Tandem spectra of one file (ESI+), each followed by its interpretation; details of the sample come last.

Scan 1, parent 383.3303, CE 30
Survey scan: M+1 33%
383.333 | 100 (C27H43O+ precursor)
101.060 | 35
95.086 | 31 (C7H11+)
81.070 | 29 (C6H9+)
109.101 | 25 (C8H13+)
119.085 | 21 (C9H11+)
59.050 | 21 (C3H7O+)
365.321 | 20 (C27H41+ (loss of H2O))
121.101 | 19 (C9H13+)
135.117 | 17 (C10H15+)
145.101 | 16 (C11H13+)
255.210 | 16 (C19H27+)
215.180 | 15 (C16H23+)
85.065 | 15 (C5H9O+)
69.070 | 15 (C5H9+)
107.085 | 14 (C8H11+)
67.055 | 12 (C5H7+)
161.132 | 12 (C12H17+)
93.070 | 11 (C7H9+)
201.164 | 11 (C15H21+)
133.101 | 10
203.180 | 10 (C15H23+)
175.148 | 10 (C13H19+)
83.086 | 9 (C6H11+)
147.117 | 9 (C11H15+)
149.132 | 9 (C11H17+)
105.070 | 9 (C8H9+)
213.164 | 9 (C16H21+)
Call: The ion is C27H43O+. Confidence 0.93. Retention time: 783 s.
Chance of each structure: CC(C=CC(=O)C(C)(C)O)C1CCC2C3CCC4CCCCC4(C)C3CCC12C as [M+H-H2O]+ 0.10; 24S,25-dihydroxycholesterol, CC(CCC(O)C(C)(C)O)C1CCC2C3CC=C4CC(O)CCC4(C)C3CCC12C as [M+H-2H2O]+ 0.05; 24-oxocholesterol (LMST01010133), CC(C)C(=O)CCC(C)C1CCC2C3CC=C4CC(O)CCC4(C)C3CCC12C as [M+H-H2O]+ 0.05; 25-epoxycholesterol, CC(CCC1OC1(C)C)C1CCC2C3CC=C4CC(O)CCC4(C)C3CCC12C as [M+H-H2O]+ 0.03; Dihydroxycholesterol, CC(CCCC(C)C1CCC2C3CC=C4CC(O)CCC4(C)C3CCC12C)C(O)O as [M+H-2H2O]+ 0.03; none of these 0.74

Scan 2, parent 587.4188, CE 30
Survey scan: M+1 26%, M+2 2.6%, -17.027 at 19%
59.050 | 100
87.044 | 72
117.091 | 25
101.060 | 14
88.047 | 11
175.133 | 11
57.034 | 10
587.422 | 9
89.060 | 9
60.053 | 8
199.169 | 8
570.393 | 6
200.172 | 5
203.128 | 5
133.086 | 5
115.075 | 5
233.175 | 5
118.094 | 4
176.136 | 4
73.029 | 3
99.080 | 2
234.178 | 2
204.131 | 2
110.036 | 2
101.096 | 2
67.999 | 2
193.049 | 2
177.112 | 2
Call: Likely formula C28H56O11 ([M+NH4]+, ion C28H60NO11+). What was isolated is the M+1 isotope of that ion. Confidence 0.75. Retention time: 784 s.

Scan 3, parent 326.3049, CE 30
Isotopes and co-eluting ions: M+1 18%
326.305 | 100 (C20H40NO2+ precursor)
98.984 | 19
308.295 | 12 (C20H38NO+ (loss of H2O))
60.045 | 10 (C2H6NO+)
81.070 | 9 (C6H9+)
69.070 | 9 (C5H9+)
95.086 | 7 (C7H11+)
67.055 | 7 (C5H7+)
296.294 | 7 (C19H38NO+ (loss of CH2O))
83.086 | 6 (C6H11+)
174.992 | 5
56.050 | 4 (C3H6N+)
109.101 | 4 (C8H13+)
57.071 | 4 (C4H9+)
97.101 | 4 (C7H13+)
55.055 | 4 (C4H7+)
72.045 | 4 (C3H6NO+)
107.085 | 3 (C8H11+)
121.101 | 3 (C9H13+)
79.054 | 3 (C6H7+)
93.070 | 3 (C7H9+)
123.117 | 3 (C9H15+)
290.285 | 2 (C20H36N+ (loss of 2 H2O))
278.285 | 2 (C19H36N+ (loss of CH4O2))
251.000 | 2
135.117 | 2 (C10H15+)
86.060 | 2 (C4H8NO+)
280.301 | 2 (C19H38N+ (loss of CH2O2))
Call: Likely formula C20H39NO2 ([M+H]+, ion C20H40NO2+). Confidence 0.79. Retention time: 785 s.

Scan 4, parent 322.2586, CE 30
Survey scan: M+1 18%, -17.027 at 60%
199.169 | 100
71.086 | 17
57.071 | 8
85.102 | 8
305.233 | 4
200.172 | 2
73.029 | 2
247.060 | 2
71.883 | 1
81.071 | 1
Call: Likely formula C16H32O5 ([M+NH4]+, ion C16H36NO5+). Some main peaks are unassigned, so the spectrum may be mixed. Retention time: 786 s.

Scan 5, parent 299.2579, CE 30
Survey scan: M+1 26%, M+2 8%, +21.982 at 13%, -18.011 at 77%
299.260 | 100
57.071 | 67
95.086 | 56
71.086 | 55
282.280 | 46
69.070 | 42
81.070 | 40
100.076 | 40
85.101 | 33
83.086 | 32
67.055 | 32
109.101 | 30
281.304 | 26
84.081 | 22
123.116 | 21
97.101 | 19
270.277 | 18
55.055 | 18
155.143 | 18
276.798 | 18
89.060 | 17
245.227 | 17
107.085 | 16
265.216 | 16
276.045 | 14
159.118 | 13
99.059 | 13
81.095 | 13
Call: Mass differences fit 3 H2O to 245.227. Fragments with one fitting formula: 123.116 C9H15+, 109.101 C8H13+, 97.101 C7H13+, 95.086 C7H11+, 89.060 C4H9O2+, 85.101 C6H13+, 84.081 C5H10N+, 83.086 C6H11+, 81.070 C6H9+, 71.086 C5H11+, 69.070 C5H9+, 67.055 C5H7+. Retention time: 786 s.

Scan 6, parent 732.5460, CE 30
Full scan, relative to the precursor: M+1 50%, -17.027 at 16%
59.050 | 100 (C3H7O+)
117.091 | 34 (C6H13O2+)
184.073 | 20 (C9H12O4+•)
89.060 | 16 (C4H9O2+)
87.044 | 16 (C4H7O2+)
175.133 | 15 (C9H19O3+)
732.549 | 11 (C36H78NO13+ precursor)
57.034 | 9 (C3H5O+)
133.086 | 8
233.175 | 8 (C12H25O4+)
73.029 | 6 (C3H5O2+)
110.036 | 6
101.060 | 6 (C5H9O2+)
115.075 | 5 (C6H11O2+)
193.050 | 5 (C10H9O4+)
199.169 | 4 (C12H23O2+)
715.522 | 4
291.217 | 3
206.057 | 3
149.023 | 3
177.112 | 3
86.097 | 3
99.080 | 3
184.047 | 2
73.065 | 2
101.096 | 2
60.053 | 2
88.023 | 2
Call: Likely PPG (12), CC(O)COC(C)COC(C)COC(C)COC(C)COC(C)COC(C)COC(C)COC(C)COC(C)COC(C)COC(C)CO (C36H74O13, [M+NH4]+). Confidence 0.89. Retention time: 794 s.
Chance of each structure for C36H74O13 [M+NH4]+: PPG (12), CC(O)COC(C)COC(C)COC(C)COC(C)COC(C)COC(C)COC(C)COC(C)COC(C)COC(C)COC(C)CO 0.89; none of these 0.11

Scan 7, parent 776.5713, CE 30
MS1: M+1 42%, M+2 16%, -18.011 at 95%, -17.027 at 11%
59.050 | 100 (C3H7O+)
117.091 | 30 (C6H13O2+)
89.060 | 27 (C4H9O2+)
87.044 | 18 (C4H7O2+)
175.133 | 14 (C9H19O3+)
133.086 | 12
73.029 | 12 (C3H5O2+)
193.049 | 10 (C10H9O4+)
110.036 | 10
57.034 | 10 (C3H5O+)
101.060 | 9 (C5H9O2+)
115.075 | 7 (C6H11O2+)
206.057 | 7
233.174 | 7 (C12H25O4+)
149.023 | 6 (C8H5O3+)
776.569 | 6 (C38H82NO14+ precursor)
177.112 | 5 (C8H17O4+)
73.065 | 5 (C4H9O+)
88.023 | 4
213.185 | 3
237.075 | 3
99.080 | 3
102.068 | 3
291.216 | 3
385.088 | 3
184.044 | 2
302.079 | 2
80.055 | 2
Call: Best ion formula, uncertain: C38H82NO14+. This spectrum alone may not be enough to confirm it. Confidence 0.64. Retention time: 795 s.
Chance of each structure for C38H78O14 [M+NH4]+: CCCCCCCCCCCCOCCOCCOCCOCCOCCOCCOCCOCCOCCOCCOCCOCCOCCO 0.20; none of these 0.80

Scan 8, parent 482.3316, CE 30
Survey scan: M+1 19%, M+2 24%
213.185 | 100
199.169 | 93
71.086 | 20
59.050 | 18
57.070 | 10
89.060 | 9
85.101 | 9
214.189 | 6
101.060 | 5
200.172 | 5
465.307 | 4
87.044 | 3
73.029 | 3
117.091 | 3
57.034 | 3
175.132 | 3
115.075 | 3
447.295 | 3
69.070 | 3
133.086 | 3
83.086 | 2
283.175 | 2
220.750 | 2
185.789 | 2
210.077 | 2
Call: Ranked ion formulas (unconfirmed): C23H48NO9+, score 0.61. Top candidate: [M+NH4]+ of C23H44O9. Under C23H48NO9+: peaks explained: 465.307 C23H45O9+, 213.185 C13H25O2+, 199.169 C12H23O2+, 101.060 C5H9O2+, 89.060 C4H9O2+, 85.101 C6H13+, 71.086 C5H11+, 59.050 C3H7O+, 57.070 C4H9+. Retention time: 795 s.

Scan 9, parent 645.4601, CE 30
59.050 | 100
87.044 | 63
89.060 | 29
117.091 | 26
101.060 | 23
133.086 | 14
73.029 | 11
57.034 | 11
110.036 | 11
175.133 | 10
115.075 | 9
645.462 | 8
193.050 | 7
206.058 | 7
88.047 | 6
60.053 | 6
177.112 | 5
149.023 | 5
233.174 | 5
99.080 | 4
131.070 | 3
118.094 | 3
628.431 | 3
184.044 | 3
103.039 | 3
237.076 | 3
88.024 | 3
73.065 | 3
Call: Best ion formula, uncertain: C31H66NO12+. What was isolated is the M+1 isotope of that ion. Confidence 0.69. The spectrum may be mixed. Retention time: 802 s.

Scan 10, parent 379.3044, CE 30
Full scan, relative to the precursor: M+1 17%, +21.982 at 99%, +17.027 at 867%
89.060 | 100 (C4H9O2+)
239.149 | 66 (C10H23O6+)
133.086 | 54
71.086 | 22 (C5H11+)
85.101 | 21 (C6H13+)
57.070 | 17 (C4H9+)
177.112 | 10 (C8H17O4+)
379.307 | 8 (C20H43O6+ precursor)
151.096 | 6 (C6H15O4+)
107.070 | 4 (C4H11O3+)
195.122 | 4 (C8H19O5+)
240.152 | 3
141.164 | 2
130.086 | 2
99.117 | 2
87.044 | 2
90.063 | 1
134.089 | 1
221.138 | 1
73.065 | 1
Call: [M+H]+ of C20H42O6; a weak lead is 2-[2-[2-[2-(2-decoxyethoxy)ethoxy]ethoxy]ethoxy]ethanol, CCCCCCCCCCOCCOCCOCCOCCOCCO or something close to it. Confidence 0.62. Retention time: 812 s.
Chance of each structure for C20H42O6 [M+H]+: 2-[2-[2-[2-(2-decoxyethoxy)ethoxy]ethoxy]ethoxy]ethanol, CCCCCCCCCCOCCOCCOCCOCCOCCO 0.62; CCCCCCC(C)CCOCCOCCOCCOCCOCCO 0.03; none of these 0.35

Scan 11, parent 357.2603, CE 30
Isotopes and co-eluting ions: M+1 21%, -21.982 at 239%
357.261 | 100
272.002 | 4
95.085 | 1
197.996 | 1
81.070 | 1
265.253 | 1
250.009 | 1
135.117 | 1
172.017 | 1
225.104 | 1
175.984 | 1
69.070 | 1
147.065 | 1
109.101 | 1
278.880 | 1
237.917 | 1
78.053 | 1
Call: The ion is C18H38NaO5+. This ion alone may not settle the call. Retention time: 813 s.

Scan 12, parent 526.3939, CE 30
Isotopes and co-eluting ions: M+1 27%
213.185 | 100 (C13H25O2+)
199.169 | 23 (C12H23O2+)
71.086 | 19 (C5H11+)
85.101 | 12 (C6H13+)
57.070 | 9 (C4H9+)
89.060 | 9 (C4H9O2+)
509.368 | 7 (C26H53O9+ (loss of NH3))
214.188 | 6
59.050 | 6 (C3H7O+)
526.395 | 6 (C26H56NO9+ precursor)
133.086 | 5
101.060 | 3
87.044 | 2
345.264 | 2
200.173 | 1
73.029 | 1
69.070 | 1
257.212 | 1
Call: Best ion formula, uncertain: C26H56NO9+. This spectrum alone may not be enough to confirm it. Confidence 0.53. Retention time: 815 s.
Chance of each structure for C26H52O9 [M+NH4]+: CCCCCCCCCCCC(=O)OCCOCCOCCOCCOCCOCCOCCO 0.30; none of these 0.70

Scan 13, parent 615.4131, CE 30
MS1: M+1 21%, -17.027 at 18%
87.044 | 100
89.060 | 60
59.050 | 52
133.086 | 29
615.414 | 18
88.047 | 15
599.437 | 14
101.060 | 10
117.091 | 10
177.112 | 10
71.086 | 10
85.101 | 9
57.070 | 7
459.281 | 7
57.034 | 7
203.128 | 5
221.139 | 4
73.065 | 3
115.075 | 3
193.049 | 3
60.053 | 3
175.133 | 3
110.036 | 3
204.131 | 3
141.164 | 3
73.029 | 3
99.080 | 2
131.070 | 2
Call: Fragments with one fitting formula: 117.091 C6H13O2+, 101.060 C5H9O2+, 89.060 C4H9O2+, 87.044 C4H7O2+, 85.101 C6H13+, 71.086 C5H11+, 59.050 C3H7O+, 57.070 C4H9+, 57.034 C3H5O+. Retention time: 815 s.

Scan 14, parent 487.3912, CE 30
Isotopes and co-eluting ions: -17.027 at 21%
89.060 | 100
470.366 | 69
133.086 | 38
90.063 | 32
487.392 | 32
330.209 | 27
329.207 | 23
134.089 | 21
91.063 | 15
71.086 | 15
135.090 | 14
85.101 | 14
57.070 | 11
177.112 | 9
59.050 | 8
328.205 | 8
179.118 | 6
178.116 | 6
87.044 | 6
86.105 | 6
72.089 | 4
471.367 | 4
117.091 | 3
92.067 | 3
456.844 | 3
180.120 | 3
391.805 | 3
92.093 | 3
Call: Mass differences fit NH3 to 470.366. Fragments with one fitting formula: 89.060 C4H9O2+, 87.044 C4H7O2+, 85.101 C6H13+, 71.086 C5H11+, 59.050 C3H7O+, 57.070 C4H9+. Retention time: 816 s.

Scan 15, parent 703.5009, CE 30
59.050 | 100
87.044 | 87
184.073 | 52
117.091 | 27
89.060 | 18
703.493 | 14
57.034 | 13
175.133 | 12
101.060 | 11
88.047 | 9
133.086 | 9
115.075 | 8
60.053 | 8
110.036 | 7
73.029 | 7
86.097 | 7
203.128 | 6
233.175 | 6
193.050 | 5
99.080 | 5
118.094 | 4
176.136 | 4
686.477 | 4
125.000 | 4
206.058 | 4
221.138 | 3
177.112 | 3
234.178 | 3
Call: Ranked ion formulas (unconfirmed): C37H72N2O8P+, score 0.52. Top candidate: [M+H]+ of C37H71N2O8P. Under C37H72N2O8P+: fragments: 233.175 C12H25O4+, 203.128 C10H19O4+, 193.050 C10H9O4+, 184.073 C5H15NO4P+, 175.133 C9H19O3+, 117.091 C6H13O2+, 115.075 C6H11O2+, 101.060 C5H9O2+, 99.080 C6H11O+, 87.044 C4H7O2+, 86.097 C5H12N+, 73.029 C3H5O2+, 59.050 C3H7O+, 57.034 C3H5O+. Retention time: 816 s.

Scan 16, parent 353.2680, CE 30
89.060 | 100
335.258 | 97 (C21H35O3+ (loss of H2O))
336.284 | 94
195.123 | 94
317.248 | 79 (C21H33O2+ (loss of 2 H2O))
196.126 | 73
133.086 | 43
165.127 | 38 (C11H17O+)
71.086 | 37 (C5H11+)
90.063 | 26
57.071 | 22 (C4H9+)
289.252 | 19 (C20H33O+ (loss of CH2O2 + H2O))
85.101 | 18 (C6H13+)
134.089 | 17
99.080 | 15 (C6H11O+)
81.070 | 12 (C6H9+)
209.190 | 11 (C14H25O+)
69.070 | 11 (C5H9+)
95.085 | 10 (C7H11+)
109.065 | 9 (C7H9O+)
103.075 | 9 (C5H11O2+)
119.086 | 8 (C9H11+)
72.089 | 7
107.070 | 7 (C4H11O3+)
86.105 | 7
177.112 | 7
151.097 | 7 (C6H15O4+)
109.101 | 7 (C8H13+)
Call: Likely formula C21H36O4 ([M+H]+, ion C21H37O4+). Confidence 0.83. The spectrum may be mixed. Retention time: 819 s.

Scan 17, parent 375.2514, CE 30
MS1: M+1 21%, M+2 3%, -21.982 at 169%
375.251 | 100 (C21H36NaO4+ precursor)
255.211 | 34 (C19H27+)
315.233 | 18 (C21H31O2+ (loss of H5NaO2))
147.117 | 9 (C11H15+)
121.101 | 8 (C9H13+)
119.086 | 4 (C9H11+)
105.070 | 4 (C8H9+)
81.070 | 4 (C6H9+)
283.205 | 3 (C20H27O+ (loss of CH9NaO3))
159.117 | 3 (C12H15+)
109.101 | 3 (C8H13+)
145.101 | 3 (C11H13+)
91.054 | 3 (C7H7+)
95.086 | 3 (C7H11+)
107.085 | 3 (C8H11+)
316.233 | 2
93.070 | 2 (C7H9+)
133.101 | 2
199.148 | 2 (C15H19+)
256.214 | 2
173.133 | 2 (C13H17+)
135.117 | 2 (C10H15+)
161.133 | 2 (C12H17+)
131.086 | 2 (C10H11+)
187.149 | 1
185.133 | 1
123.117 | 1
213.165 | 1
Call: Likely formula C21H36O4 ([M+Na]+, ion C21H36NaO4+). This ion alone may not settle the call. Confidence 0.77. Retention time: 819 s.

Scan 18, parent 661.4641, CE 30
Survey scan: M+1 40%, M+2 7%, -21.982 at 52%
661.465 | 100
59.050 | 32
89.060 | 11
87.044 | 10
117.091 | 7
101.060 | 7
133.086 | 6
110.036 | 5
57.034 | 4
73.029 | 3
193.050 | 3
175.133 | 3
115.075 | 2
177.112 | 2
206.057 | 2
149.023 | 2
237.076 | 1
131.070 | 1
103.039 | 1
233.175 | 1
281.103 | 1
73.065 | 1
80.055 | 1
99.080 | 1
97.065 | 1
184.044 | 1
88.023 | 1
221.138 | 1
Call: Fragments with one fitting formula: 117.091 C6H13O2+, 115.075 C6H11O2+, 101.060 C5H9O2+, 89.060 C4H9O2+, 87.044 C4H7O2+, 73.029 C3H5O2+, 59.050 C3H7O+, 57.034 C3H5O+. Ranked ion formulas (unconfirmed): C37H66NaO8+, score 0.48. Retention time: 825 s.

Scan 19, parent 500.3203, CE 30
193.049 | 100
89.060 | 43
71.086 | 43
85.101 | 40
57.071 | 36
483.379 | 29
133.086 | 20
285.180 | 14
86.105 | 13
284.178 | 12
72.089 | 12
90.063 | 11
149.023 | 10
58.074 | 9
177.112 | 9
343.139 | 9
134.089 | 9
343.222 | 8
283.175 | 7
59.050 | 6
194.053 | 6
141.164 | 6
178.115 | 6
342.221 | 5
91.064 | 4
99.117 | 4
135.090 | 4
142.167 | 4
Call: Fragments with one fitting formula: 141.164 C10H21+, 89.060 C4H9O2+, 85.101 C6H13+, 71.086 C5H11+, 59.050 C3H7O+, 57.071 C4H9+. The spectrum may be mixed. Retention time: 839 s.

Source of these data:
Acquired on: Thermo Scientific Q Exactive Plus
Repository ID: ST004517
